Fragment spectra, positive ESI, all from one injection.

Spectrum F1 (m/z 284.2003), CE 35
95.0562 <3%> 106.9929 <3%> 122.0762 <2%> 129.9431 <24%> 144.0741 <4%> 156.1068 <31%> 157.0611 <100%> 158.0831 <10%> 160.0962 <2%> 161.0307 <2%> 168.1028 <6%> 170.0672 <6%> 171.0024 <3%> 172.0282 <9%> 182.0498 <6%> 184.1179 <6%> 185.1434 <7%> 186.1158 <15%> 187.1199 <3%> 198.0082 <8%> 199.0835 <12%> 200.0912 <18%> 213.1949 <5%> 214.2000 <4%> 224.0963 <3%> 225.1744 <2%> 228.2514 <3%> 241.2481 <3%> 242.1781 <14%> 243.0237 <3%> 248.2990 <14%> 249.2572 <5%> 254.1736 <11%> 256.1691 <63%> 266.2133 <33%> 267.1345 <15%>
Losses from the precursor: C2H4 to 256.1691. Eluted at 93.1 min.

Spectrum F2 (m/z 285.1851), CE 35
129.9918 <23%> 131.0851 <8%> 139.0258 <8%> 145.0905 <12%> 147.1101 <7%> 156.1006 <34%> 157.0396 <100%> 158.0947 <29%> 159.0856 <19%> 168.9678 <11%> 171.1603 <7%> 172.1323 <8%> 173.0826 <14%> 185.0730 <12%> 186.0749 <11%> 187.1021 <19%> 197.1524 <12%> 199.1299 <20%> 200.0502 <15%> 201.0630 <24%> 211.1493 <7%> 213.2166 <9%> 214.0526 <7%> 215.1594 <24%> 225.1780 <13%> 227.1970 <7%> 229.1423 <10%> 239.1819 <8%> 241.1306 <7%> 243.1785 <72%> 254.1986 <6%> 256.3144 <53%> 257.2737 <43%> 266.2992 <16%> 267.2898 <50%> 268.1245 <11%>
Small ions: 171.1603 C8H19N4+, 131.0851 C10H11+. Eluted at 92.9 min.

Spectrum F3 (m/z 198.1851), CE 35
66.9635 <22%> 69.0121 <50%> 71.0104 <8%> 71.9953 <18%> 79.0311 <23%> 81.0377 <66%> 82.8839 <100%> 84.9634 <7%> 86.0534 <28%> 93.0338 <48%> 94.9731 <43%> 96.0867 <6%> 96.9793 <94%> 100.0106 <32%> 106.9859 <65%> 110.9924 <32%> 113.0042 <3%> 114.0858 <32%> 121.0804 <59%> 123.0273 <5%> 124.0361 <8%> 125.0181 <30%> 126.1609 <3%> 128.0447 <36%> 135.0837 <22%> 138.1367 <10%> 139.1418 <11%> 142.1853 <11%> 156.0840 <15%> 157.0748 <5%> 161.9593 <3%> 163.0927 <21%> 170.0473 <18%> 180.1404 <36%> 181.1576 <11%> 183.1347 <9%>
Ion formula probably C12H24NO+. Much of the strong signal is not assigned to this ion. The spectrum may be mixed. Eluted at 92.3 min.

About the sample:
Listed for the study as a whole: Petroselinum crispum, blank sample
Acquired on: LTQ-FT (Thermo Fisher Scientific)
This injection: tissue: root; cultivar: Paramount; treatment: cultivation shelf grown
Project: LC-MS analysis of parsley
